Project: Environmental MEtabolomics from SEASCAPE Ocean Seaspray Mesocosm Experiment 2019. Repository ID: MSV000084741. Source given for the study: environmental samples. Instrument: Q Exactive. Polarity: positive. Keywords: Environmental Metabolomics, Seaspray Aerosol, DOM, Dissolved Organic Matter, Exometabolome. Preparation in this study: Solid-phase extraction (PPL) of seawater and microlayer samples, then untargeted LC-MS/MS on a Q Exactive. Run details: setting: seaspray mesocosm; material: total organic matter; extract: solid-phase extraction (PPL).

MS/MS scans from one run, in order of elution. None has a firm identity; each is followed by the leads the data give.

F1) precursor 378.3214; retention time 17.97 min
+ [≤ 4 %] | 283.1815; 213.1027
++ [4–15 %] | 185.1075; 55.0540 [C4H7+]
++++ [> 50 %] | 73.0646 [C4H9O+]
ID: Tentative composition C20H44NO5+. A better scan would help confirm this.

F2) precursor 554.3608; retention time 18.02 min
+ [≤ 4 %] | 185.0770; 105.1100; 60.0806
++ [4–15 %] | 124.9999 [C2H6O4P+]
+++ [15–50 %] | 184.0734 [C5H15NO4P+]; 86.0963 [C5H12N+]
++++ [> 50 %] | 104.1069 [C5H14NO+]
ID: Tentative composition C30H53NO6P+. Class: Glycerophospholipids.

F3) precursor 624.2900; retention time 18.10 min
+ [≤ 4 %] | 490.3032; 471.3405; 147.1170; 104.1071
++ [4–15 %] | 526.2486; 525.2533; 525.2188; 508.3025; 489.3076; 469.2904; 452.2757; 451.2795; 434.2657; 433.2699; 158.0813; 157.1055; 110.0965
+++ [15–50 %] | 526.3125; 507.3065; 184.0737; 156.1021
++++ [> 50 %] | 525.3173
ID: Neutral losses: H3PO4 to 526.3125. By mass alone: 158.0813 C7H12NO3+, 156.1021 C8H14NO2+. No confident formula. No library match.

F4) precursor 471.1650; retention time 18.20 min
+ [≤ 4 %] | 342.0700; 218.0896; 150.0269
++ [4–15 %] | 471.1662 [precursor]; 385.0923 [C20H17O8+ loss of C5H10O]; 359.0767 [C18H15O8+]; 261.1125 [C15H17O4+]; 199.0756 [C13H11O2+]; 69.0698 [C5H9+]
+++ [15–50 %] | 341.0660 [C18H13O7+]; 217.0862 [C13H13O3+]; 193.0498 [C10H9O4+]
++++ [> 50 %] | 149.0235 [C8H5O3+]
ID: Tentative composition C25H27O9+. Possibly formed in the source.

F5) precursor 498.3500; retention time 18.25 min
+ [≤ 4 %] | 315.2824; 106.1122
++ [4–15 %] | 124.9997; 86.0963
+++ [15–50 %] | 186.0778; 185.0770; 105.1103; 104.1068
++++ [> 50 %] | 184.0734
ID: By mass alone: 104.1068 C5H14NO+, 86.0963 C5H12N+. Possible markers: 104.1068 (choline). No confident formula. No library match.

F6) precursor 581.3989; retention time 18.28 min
++ [4–15 %] | 563.4083; 303.2094; 299.1776; 259.1489 [C20H19+]; 221.1539 [C14H21O2+]; 221.1326 [C17H17+]; 207.1368; 207.1173 [C16H15+]; 203.1433 [C14H19O+]; 173.1319 [C13H17+]; 165.0906 [C10H13O2+]; 163.1111 [C11H15O+]; 157.1012 [C12H13+]; 151.0751 [C9H11O2+]; 148.9327; 145.1015 [C11H13+]; 133.1014 [C10H13+]; 121.1012 [C9H13+]; 119.0860 [C9H11+]; 105.0699 [C8H9+]; 87.0578
++++ [> 50 %] | 581.4022 [precursor]
ID: Tentative composition C40H53O3+. Class: Prenol lipids.

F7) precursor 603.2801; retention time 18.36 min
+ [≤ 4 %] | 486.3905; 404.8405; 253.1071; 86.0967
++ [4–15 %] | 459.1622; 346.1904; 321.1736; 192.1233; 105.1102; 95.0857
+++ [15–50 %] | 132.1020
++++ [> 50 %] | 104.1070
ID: Tentative composition C32H43O11+. Another ion of the same compound would help confirm this. Some main peaks are unassigned, so the spectrum may be mixed.

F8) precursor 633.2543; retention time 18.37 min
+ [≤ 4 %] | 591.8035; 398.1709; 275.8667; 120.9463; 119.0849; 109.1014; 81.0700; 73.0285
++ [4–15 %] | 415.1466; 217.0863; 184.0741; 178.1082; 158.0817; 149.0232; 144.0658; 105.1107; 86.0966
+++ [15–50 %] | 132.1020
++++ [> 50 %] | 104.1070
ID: Tentative composition C32H41O13+. A better scan would help confirm this. Some main peaks are unassigned, so the spectrum may be mixed.

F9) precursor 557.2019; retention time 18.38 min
++ [4–15 %] | 499.1552; 367.1206; 283.0826; 249.1124 [C14H17O4+]; 193.0501 [C10H9O4+]; 184.0728; 171.0439 [C11H7O2+]; 143.0497 [C10H7O+]; 133.0285 [C8H5O2+]; 101.0594 [C5H9O2+]; 69.0698 [C5H9+]
+++ [15–50 %] | 498.1507 [C26H26O10+•]; 441.1560; 385.1285 [C21H21O7+]; 217.0863 [C13H13O3+]; 207.0653 [C11H11O4+]; 59.0491 [C3H7O+]
++++ [> 50 %] | 415.1392 [C22H23O8+]; 189.0550 [C11H9O3+]; 163.0392 [C9H7O3+]; 149.0235 [C8H5O3+]; 117.0546 [C5H9O3+]
ID: Tentative composition C29H33O11+.

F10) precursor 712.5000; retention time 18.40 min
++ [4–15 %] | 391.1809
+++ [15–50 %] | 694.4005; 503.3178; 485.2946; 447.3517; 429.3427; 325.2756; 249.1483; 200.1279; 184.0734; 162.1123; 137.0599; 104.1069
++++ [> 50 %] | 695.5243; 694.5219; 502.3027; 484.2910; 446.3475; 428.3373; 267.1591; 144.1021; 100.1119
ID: By mass alone: 162.1123 C7H16NO3+, 144.1021 C7H14NO2+, 137.0599 C8H9O2+, 104.1069 C5H14NO+, 100.1119 C6H14N+. Possible markers: 104.1069 (choline). No confident formula. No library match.

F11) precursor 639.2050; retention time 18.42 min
++ [4–15 %] | 375.1443 [C20H23O7+]; 267.0865 [C13H15O6+]; 171.0049; 163.0386 [C9H7O3+]; 132.1015
+++ [15–50 %] | 568.2388; 540.1693; 523.1586; 509.1767 [C26H30NaO9+]; 373.1267; 351.1465; 335.1497 [C18H23O6+]; 305.0635 [C13H14NaO7+]; 283.0815 [C13H15O7+]; 257.0783 [C13H14NaO4+]; 249.0764 [C13H13O5+]; 217.0859 [C13H13O3+]; 184.0730 [C9H12O4+•]; 149.0232 [C8H5O3+]; 104.1068
++++ [> 50 %] | 567.2358; 539.1522 [C26H28NaO11+]
ID: C31H36NaO13+; most likely C31H36O13 as [M+Na]+. No structure assigned.

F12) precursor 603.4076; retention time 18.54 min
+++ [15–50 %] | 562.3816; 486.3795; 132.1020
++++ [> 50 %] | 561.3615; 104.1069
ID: Neutral losses: C3H6 to 561.3615. By mass alone: 132.1020 C6H14NO2+, 104.1069 C5H14NO+. Possible markers: 104.1069 (choline). No confident formula. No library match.

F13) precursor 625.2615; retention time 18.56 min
+ [≤ 4 %] | 322.1743; 246.0629; 207.0643; 167.0331
++ [4–15 %] | 540.1915; 511.1833; 509.1166; 423.1060 [C21H20NaO8+]; 373.1628 [C19H26NaO6+]; 351.1815; 321.1695 [C18H25O5+]; 305.0985 [C14H18NaO6+]; 253.1075 [C13H17O5+]; 217.0860 [C13H13O3+]; 184.0735; 149.0234 [C8H5O3+]; 139.0731 [C6H12NaO2+]; 132.1019; 104.1067
+++ [15–50 %] | 539.1884 [C27H32NaO10+ loss of C5H10O]; 510.1808
++++ [> 50 %] | 509.1781 [C26H30NaO9+]
ID: C32H42NaO11+; most likely C32H42O11 as [M+Na]+. No structure assigned.

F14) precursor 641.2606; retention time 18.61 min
+ [≤ 4 %] | 86.0961
++ [4–15 %] | 599.2656; 581.2377 [C33H33N4O6+ loss of C2H4O2]; 569.2946; 554.1830; 542.2651 [C32H36N3O5+ loss of C3HNO3]; 537.2643; 521.2170; 520.2581 [C33H34N3O3+]; 519.2397 [C32H31N4O3+]; 510.2601; 496.2555; 492.2625; 483.2015; 464.2655; 132.1023 [C6H14NO2+]
+++ [15–50 %] | 525.2131 [C30H29N4O5+]; 509.2300 [C31H31N3O4+•]; 495.2384; 104.1071 [C5H14NO+]
++++ [> 50 %] | 554.2528 [C34H36NO6+ loss of CHN3O2]
ID: C35H37N4O8+; most likely C35H36N4O8 as [M+H]+. No structure assigned. Class: Tetrapyrroles and derivatives.

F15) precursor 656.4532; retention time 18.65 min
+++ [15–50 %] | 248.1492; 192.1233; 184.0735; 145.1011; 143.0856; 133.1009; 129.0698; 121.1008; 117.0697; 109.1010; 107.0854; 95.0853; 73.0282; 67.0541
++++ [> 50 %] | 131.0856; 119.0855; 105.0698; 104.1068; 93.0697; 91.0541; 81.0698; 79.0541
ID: Formula candidates: C39H62NO7+, score 0.59. Under C39H62NO7+: fragments: 248.1492 C11H22NO5+, 192.1233 C8H18NO4+, 145.1011 C11H13+, 143.0856 C11H11+, 133.1009 C10H13+, 131.0856 C10H11+, 129.0698 C10H9+, 121.1008 C9H13+, 119.0855 C9H11+, 117.0697 C9H9+, 109.1010 C8H13+, 107.0854 C8H11+, 105.0698 C8H9+, 104.1068 C5H14NO+, 95.0853 C7H11+, 93.0697 C7H9+, 91.0541 C7H7+, 81.0698 C6H9+, 79.0541 C6H7+, 73.0282 C3H5O2+, 67.0541 C5H7+. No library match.

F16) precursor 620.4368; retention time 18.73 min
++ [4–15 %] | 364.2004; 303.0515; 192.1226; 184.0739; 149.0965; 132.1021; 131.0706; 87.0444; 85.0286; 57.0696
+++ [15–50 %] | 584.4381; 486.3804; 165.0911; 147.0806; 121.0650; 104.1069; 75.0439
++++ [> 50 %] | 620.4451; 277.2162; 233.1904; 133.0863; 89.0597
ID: Formula candidates: C32H62NO10+, score 0.71. Under C32H62NO10+: assigned ions: 486.3804 C27H52NO6+, 277.2162 C18H29O2+, 233.1904 C16H25O+, 192.1226 C8H18NO4+, 165.0911 C10H13O2+, 149.0965 C10H13O+, 147.0806 C10H11O+, 133.0863 C6H13O3+, 131.0706 C6H11O3+, 121.0650 C8H9O+, 89.0597 C4H9O2+, 87.0444 C4H7O2+, 85.0286 C4H5O2+, 75.0439 C3H7O2+, 57.0696 C4H9+. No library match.

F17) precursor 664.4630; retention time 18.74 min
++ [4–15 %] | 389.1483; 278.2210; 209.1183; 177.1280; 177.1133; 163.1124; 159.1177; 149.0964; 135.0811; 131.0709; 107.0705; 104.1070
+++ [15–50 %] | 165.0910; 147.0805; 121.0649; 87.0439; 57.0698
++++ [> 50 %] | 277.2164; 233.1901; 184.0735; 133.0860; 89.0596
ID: By mass alone: 165.0910 C10H13O2+, 149.0964 C10H13O+, 133.0860 C6H13O3+, 121.0649 C8H9O+, 107.0705 C4H11O3+, 104.1070 C5H14NO+, 89.0596 C4H9O2+, 87.0439 C4H7O2+, 57.0698 C4H9+. Possible markers: 133.0860 (polyethylene glycol unit), 89.0596 (polyethylene glycol unit). No confident formula. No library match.

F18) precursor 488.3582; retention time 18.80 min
+ [≤ 4 %] | 191.1066; 177.1262; 163.1109; 159.1162; 135.0798; 119.0485
++ [4–15 %] | 359.2089; 209.1174 [C12H17O3+]; 177.1116; 149.0965 [C10H13O+]; 139.0754 [C8H11O2+]; 107.0702 [C4H11O3+]; 93.0696 [C7H9+]; 87.0440 [C4H7O2+]
+++ [15–50 %] | 147.0806 [C10H11O+]; 57.0697 [C4H9+]
++++ [> 50 %] | 277.2163; 233.1901 [C16H25O+]; 165.0911 [C10H13O2+]; 133.0860; 121.0648 [C8H9O+]; 89.0596
ID: [M+NH4]+ of C26H46O7, probably CC(C)(C)CC(C)(C)c1ccc(OCCOCCOCCOCCOCCOCCO)cc1. Class: Benzene and substituted derivatives.
Ranked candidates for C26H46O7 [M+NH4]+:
- CC(C)(C)CC(C)(C)c1ccc(OCCOCCOCCOCCOCCOCCO)cc1: 76%
- none of these: 24%

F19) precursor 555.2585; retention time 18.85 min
+ [≤ 4 %] | 384.1159; 303.1595; 254.1108; 69.0670
++ [4–15 %] | 401.1233 [C21H21O8+]; 383.1126 [C21H19O7+]; 235.0966 [C13H15O4+]; 218.0894; 199.0756 [C13H11O2+]; 167.0340 [C8H7O4+]; 150.0268; 69.0709
+++ [15–50 %] | 253.1072 [C13H17O5+]
++++ [> 50 %] | 217.0860 [C13H13O3+]; 149.0234 [C8H5O3+]
ID: Tentative composition C31H39O9+. Another ion of the same compound would help confirm this.

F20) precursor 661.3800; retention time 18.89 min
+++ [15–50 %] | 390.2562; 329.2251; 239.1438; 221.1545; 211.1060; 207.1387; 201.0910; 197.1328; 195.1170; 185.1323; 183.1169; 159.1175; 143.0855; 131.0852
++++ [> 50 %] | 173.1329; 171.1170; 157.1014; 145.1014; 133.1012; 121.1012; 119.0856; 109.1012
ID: By mass alone: 173.1329 C13H17+, 171.1170 C13H15+, 157.1014 C12H13+, 145.1014 C11H13+, 143.0855 C11H11+, 133.1012 C10H13+, 131.0852 C10H11+, 121.1012 C9H13+, 119.0856 C9H11+, 109.1012 C8H13+. No confident formula. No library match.

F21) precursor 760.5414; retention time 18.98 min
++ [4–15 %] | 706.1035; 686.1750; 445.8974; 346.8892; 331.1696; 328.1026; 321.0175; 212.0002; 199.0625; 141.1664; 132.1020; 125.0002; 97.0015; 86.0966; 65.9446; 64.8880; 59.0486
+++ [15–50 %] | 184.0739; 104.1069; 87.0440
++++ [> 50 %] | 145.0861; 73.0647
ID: By mass alone: 145.0861 C7H13O3+, 132.1020 C6H14NO2+, 104.1069 C5H14NO+, 87.0440 C4H7O2+, 73.0647 C4H9O+, 59.0486 C3H7O+. Possible markers: 104.1069 (choline). No confident formula. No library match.

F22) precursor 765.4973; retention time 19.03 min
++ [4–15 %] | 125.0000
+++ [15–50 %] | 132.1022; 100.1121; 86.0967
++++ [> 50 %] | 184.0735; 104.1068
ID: By mass alone: 132.1022 C6H14NO2+, 104.1068 C5H14NO+, 100.1121 C6H14N+, 86.0967 C5H12N+. Possible markers: 104.1068 (choline). No confident formula. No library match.
